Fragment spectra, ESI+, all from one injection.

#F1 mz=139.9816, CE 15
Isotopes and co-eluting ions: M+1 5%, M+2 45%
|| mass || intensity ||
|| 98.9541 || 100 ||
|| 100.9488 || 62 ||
Reads as inorganic or metal-containing ion. A better scan would help confirm this. RT 13.1 min.

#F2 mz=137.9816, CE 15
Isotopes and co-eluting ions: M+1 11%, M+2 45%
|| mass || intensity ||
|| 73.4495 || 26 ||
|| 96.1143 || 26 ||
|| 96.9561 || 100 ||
Reads as inorganic or metal-containing ion. A better scan would help confirm this. RT 14.9 min.

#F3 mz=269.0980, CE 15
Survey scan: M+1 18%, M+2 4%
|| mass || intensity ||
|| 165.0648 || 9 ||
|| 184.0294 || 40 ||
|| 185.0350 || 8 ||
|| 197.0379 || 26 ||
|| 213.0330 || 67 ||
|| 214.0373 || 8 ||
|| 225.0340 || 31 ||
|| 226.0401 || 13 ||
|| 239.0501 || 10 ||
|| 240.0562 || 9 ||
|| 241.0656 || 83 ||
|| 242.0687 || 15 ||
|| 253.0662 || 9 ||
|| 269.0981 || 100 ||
Best ion formula, uncertain: C17H17OS+. A better scan would help confirm this. RT 13.2 min.

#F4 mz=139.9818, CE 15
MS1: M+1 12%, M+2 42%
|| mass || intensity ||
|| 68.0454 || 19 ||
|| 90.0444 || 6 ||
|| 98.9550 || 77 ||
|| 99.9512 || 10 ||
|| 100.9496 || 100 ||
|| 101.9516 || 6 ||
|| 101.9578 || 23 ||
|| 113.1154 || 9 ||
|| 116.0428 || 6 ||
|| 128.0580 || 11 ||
Reads as inorganic or metal-containing ion. A better scan would help confirm this. RT 14.6 min.

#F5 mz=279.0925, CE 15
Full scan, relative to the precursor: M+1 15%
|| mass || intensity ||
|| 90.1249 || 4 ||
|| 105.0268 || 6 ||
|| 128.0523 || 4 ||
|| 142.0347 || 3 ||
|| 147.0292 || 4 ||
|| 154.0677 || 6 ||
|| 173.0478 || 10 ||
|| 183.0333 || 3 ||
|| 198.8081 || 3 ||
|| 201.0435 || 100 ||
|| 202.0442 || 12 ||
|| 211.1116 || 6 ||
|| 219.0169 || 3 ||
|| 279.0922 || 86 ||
Likely Triphenylphosphine oxide, O=P(c1ccccc1)(c1ccccc1)c1ccccc1 (C18H15OP, [M+H]+). RT 13.8 min.
Chance of each structure for C18H15OP [M+H]+: Triphenylphosphine oxide, O=P(c1ccccc1)(c1ccccc1)c1ccccc1, p=71% | something else, p=29%
Annotated peaks: m/z 279.0922 C18H16OP+ (precursor) | m/z 201.0435 C12H10OP+ from *P(=O)(c1ccccc1)c1ccccc1

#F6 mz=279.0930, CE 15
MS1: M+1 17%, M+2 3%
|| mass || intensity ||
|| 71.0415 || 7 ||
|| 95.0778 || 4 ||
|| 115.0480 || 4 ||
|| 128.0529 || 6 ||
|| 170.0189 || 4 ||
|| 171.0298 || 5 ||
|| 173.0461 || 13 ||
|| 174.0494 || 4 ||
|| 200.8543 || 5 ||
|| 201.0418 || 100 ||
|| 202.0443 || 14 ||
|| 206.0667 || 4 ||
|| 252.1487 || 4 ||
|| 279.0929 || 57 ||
Likely Triphenylphosphine oxide, O=P(c1ccccc1)(c1ccccc1)c1ccccc1 (C18H15OP, [M+H]+). Some main peaks are unassigned, so the spectrum may be mixed. RT 13.1 min.

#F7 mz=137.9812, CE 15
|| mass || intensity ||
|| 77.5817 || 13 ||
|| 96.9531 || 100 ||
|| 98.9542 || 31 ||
Reads as inorganic or metal-containing ion. A better scan would help confirm this. RT 14.9 min.

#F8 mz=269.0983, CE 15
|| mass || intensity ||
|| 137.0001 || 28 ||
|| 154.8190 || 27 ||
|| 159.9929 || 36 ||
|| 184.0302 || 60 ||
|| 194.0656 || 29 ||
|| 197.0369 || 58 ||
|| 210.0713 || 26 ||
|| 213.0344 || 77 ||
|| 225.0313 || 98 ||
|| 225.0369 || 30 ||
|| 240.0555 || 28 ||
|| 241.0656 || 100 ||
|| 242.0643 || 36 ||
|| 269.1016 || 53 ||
Tentatively 2,4-Diethyl-thioxanthen-9-one, CCc1cc(CC)c2sc3ccccc3c(=O)c2c1 (C17H16OS, [M+H]+). Some main peaks are unassigned, so the spectrum may be mixed. RT 14.4 min.

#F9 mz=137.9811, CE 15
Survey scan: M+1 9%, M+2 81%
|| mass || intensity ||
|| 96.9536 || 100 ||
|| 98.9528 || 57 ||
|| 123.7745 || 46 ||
Reads as inorganic or metal-containing ion. A better scan would help confirm this. RT 14.8 min.

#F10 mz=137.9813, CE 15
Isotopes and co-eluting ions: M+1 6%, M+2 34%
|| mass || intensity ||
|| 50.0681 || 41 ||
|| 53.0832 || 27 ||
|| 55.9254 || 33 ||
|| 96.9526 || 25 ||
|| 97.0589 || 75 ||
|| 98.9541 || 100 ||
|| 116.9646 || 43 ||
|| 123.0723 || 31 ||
Reads as inorganic or metal-containing ion. A better scan would help confirm this. RT 14.9 min.

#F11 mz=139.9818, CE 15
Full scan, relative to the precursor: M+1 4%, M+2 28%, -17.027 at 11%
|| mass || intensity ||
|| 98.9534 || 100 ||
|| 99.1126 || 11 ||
Reads as inorganic or metal-containing ion. A better scan would help confirm this. RT 14.8 min.

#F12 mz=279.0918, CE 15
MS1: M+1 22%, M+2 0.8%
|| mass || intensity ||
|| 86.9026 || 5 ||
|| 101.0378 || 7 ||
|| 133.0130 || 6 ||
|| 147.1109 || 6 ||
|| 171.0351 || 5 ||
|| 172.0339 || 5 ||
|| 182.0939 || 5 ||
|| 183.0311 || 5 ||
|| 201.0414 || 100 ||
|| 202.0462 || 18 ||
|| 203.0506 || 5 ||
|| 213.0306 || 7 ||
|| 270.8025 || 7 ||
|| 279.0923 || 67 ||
Best ion formula, uncertain: C18H16OP+. Some main peaks are unassigned, so the spectrum may be mixed. RT 14.3 min.

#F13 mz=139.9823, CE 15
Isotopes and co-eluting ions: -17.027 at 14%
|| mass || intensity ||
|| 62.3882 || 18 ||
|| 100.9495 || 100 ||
Reads as inorganic or metal-containing ion. A better scan would help confirm this. RT 14.7 min.

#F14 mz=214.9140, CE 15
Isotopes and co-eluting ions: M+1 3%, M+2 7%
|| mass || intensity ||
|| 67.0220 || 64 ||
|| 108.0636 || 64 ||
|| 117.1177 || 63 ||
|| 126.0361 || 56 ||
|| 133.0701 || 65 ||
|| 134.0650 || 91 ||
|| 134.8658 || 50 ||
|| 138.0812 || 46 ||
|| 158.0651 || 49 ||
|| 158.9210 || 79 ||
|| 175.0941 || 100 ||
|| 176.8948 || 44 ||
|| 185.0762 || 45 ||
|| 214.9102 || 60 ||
Unknown. RT 14.6 min.

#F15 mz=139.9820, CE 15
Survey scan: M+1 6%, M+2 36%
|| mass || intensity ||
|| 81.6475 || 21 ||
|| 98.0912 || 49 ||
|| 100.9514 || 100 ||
Reads as inorganic or metal-containing ion. A better scan would help confirm this. RT 13.5 min.

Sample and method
Acquired on: Waters SYNAPT G2-S
